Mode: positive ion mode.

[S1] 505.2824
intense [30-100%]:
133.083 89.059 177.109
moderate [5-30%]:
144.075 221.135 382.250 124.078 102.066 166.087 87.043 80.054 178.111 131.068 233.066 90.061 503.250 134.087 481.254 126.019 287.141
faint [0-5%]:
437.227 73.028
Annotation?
The ion is C21H45O13+. Some main peaks are unassigned, so the spectrum may be mixed. Retention time: 266 s.

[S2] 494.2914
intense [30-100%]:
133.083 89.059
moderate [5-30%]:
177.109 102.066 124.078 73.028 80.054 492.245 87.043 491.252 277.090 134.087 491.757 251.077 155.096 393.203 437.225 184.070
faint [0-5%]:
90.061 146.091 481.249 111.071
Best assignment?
Tentative composition C27H44NO5S+. This scan alone may not settle the call. Retention time: 266 s.

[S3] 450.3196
intense [30-100%]:
414.299 [C26H40NO3+] 339.267 [C24H35O+] 321.256 [C24H33+] 201.163 [C15H21+] 215.179 [C16H23+] 158.081 [C7H12NO3+]
moderate [5-30%]:
415.303 340.272 161.132 [C12H17+] 147.116 [C11H15+] 194.117 [C11H16NO2+] 175.147 [C13H19+] 177.127 [C12H17O+] 159.117 [C12H15+] 135.117 [C10H15+] 133.100 [C10H13+] 189.164 [C14H21+] 213.165 [C16H21+] 185.132 [C14H17+] 149.131 [C11H17+] 227.179 [C17H23+] 107.085 [C8H11+]
What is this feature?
[M+H]+ of C26H43NO5, probably Glycoursodeoxycholic acid, CC(CCC(=O)NCC(=O)O)C1CCC2C3C(O)CC4CC(O)CCC4(C)C3CCC12C. Retention time: 349 s.
Ranked candidates for C26H43NO5 [M+H]+: 0.83 Glycoursodeoxycholic acid, CC(CCC(=O)NCC(=O)O)C1CCC2C3C(O)CC4CC(O)CCC4(C)C3CCC12C | 0.03 glycodeoxycholic acid, CC(CCC(=O)NCC(=O)O)C1CCC2C3CCC4CC(O)CCC4(C)C3CC(O)C12C | 0.14 something else

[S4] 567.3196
intense [30-100%]:
133.084 [C6H13O3+] 89.059 [C4H9O2+] 564.281
moderate [5-30%]:
177.110 111.043 155.069 564.784 87.044 [C4H7O2+] 137.058 199.094 [C8H16NaO4+] 243.119 565.285 287.145 113.058 213.121 195.120 95.048 99.043 437.230 239.146 131.068 393.206 [C16H34NaO9+]
Annotation?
Tentative composition C25H52NaO10S+. The call may need more than this one scan. Retention time: 256 s.
Ranked candidates for C25H52O10S [M+Na]+: 0.28 CCCCCCCCCCCCCOCCOCCOCCOCCOCCOCCOS(=O)(=O)O | 0.72 something else

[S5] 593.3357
intense [30-100%]:
133.084 89.059 177.110 144.075 [C5H10N3O2+]
moderate [5-30%]:
166.088 [C9H12NO2+] 221.135 124.079 134.088 188.101 102.067 [C3H8N3O+] 87.043 [C4H7O2+] 155.097 131.069 178.113
faint [0-5%]:
265.161 [C19H21O+] 175.094 90.062 146.092 80.054 331.168 479.239 523.265
Which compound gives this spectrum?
Tentative composition C33H45N4O6+. This scan alone may not settle the call. Retention time: 273 s.
Ranked candidates for C33H44N4O6 [M+H]+: 0.10 CCC1=C(C)C(Cc2[nH]c(C=C3N=C(CC4NC(=O)C(C)C4CC)C(C)=C3CCC(=O)O)c(CCC(=O)O)c2C)NC1=O (in silico) | 0.90 something else

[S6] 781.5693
intense [30-100%]:
355.268 373.278 [C24H37O3+] 356.271 391.289
moderate [5-30%]:
374.282 337.256 133.088 392.294 123.082 [C8H11O+] 123.045 [C7H7O2+] 338.260 779.430 181.087 [C10H13O3+] 177.113 223.097 [C12H15O4+] 137.059 [C8H9O2+] 179.071 [C10H11O3+] 269.141 [C14H21O5+] 319.249 [C17H35O5+] 115.078 144.078 197.084
What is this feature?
The ion is C48H77O8+. Retention time: 366 s.

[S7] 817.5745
intense [30-100%]:
355.260 [C24H35O2+] 373.270 [C24H37O3+]
moderate [5-30%]:
356.264 374.274
faint [0-5%]:
337.249 [C24H33O+] 357.267 245.152 375.276
Annotation?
Tentative composition C48H81O10+. This scan alone may not settle the call. Retention time: 343 s.
Ranked candidates for C24H40O5 [2M+H]+: 0.30 cholic acid, CC(CCC(=O)O)C1CCC2C3C(O)CC4CC(O)CCC4(C)C3CC(O)C12C | 0.70 something else

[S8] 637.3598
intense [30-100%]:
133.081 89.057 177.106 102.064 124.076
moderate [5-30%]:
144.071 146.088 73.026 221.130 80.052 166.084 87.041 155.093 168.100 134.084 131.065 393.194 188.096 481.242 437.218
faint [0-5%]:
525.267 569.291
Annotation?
Tentative composition C32H54NaO11+. This ion alone may not settle the call. Some main peaks are unassigned, so the spectrum may be mixed. Retention time: 315 s.

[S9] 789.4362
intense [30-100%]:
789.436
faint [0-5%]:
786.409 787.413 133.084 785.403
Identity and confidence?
Tentative composition C41H66NaO13+. Retention time: 251 s.

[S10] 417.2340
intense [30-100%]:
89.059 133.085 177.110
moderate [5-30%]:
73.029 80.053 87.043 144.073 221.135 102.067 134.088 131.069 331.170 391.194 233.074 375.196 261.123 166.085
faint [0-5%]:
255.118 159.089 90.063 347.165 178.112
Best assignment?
Probably not a sample metabolite as such: magnesium adduct ion, MgC13H37N4O9+. Retention time: 255 s.

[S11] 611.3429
intense [30-100%]:
133.084 89.059 608.306 177.109
moderate [5-30%]:
608.808 155.068 [C3H11N2O5+] 87.043 [C4H7O2+] 609.308 111.042 137.057 [C3H9N2O4+] 199.093 [C5H15N2O6+] 243.119 287.144 [C21H19O+] 131.068 437.228 134.087 481.253 331.169 239.144 [C17H19O+] 95.048 393.203 175.094
Annotation?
Ion C33H47N4O7+, likely [M+H]+ of C33H46N4O7; structure open. This scan alone may not settle the call. Retention time: 261 s.
Ranked candidates for C33H46N4O7 [M+H]+: 0.05 CCC1C(C=C2NC(Cc3[nH]c(CC4NC(=O)C(C(C)O)=C4C)c(C)c3CCC(=O)O)=C(CCC(=O)O)C2C)NC(=O)C1C | 0.05 CC=C1C(O)NC(Cc2[nH]c(C=c3[nH]c(=C(O)C4NC(=O)C(C)C4CC)c(C)c3CCC(=O)O)c(CCC(=O)O)c2C)C1C | 0.90 something else

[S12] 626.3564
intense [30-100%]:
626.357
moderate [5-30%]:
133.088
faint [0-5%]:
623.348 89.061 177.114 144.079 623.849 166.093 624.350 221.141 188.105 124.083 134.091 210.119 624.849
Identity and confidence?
Tentative composition C34H49N4O7+. The selected precursor is its M+1 isotope peak. Retention time: 277 s.

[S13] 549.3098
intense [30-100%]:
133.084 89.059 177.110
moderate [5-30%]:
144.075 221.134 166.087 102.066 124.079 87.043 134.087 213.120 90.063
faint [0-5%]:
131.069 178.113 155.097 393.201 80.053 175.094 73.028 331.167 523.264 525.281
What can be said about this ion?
Ion C23H49O14+, likely [M+H]+ of C23H48O14; structure open. Some main peaks are unassigned, so the spectrum may be mixed. Retention time: 271 s.

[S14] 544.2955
intense [30-100%]:
162.110
moderate [5-30%]:
133.084 165.089 237.105 [C15H13N2O+] 163.113 485.225 [C21H33N4O9+] 209.074 197.075 89.059 [C4H9O2+] 123.079 124.078 541.298 181.079 123.040 [C2H7N2O4+] 177.107 267.113 [C16H15N2O2+] 102.066 [C3H8N3O+] 139.072 [C3H11N2O4+] 166.090 255.117 329.153 [C11H25N2O9+] 353.186
What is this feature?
Tentative composition C24H42N5O9+. The call may need more than this one scan. Retention time: 360 s.

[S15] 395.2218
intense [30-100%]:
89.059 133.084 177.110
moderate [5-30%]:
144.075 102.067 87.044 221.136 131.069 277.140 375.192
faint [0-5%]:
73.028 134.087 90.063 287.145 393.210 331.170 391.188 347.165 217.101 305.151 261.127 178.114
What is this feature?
Probably not a sample metabolite as such: magnesium adduct ion, MgC18H33N3O5+. Retention time: 250 s.

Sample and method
Sample origin: Homo sapiens
Mass spectrometer: maXis
Study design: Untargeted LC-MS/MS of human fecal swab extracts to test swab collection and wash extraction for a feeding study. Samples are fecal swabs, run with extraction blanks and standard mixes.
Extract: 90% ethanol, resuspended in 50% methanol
Material: feces (swab extract)
Method: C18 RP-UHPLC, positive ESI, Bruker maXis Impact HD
Project: feeding study
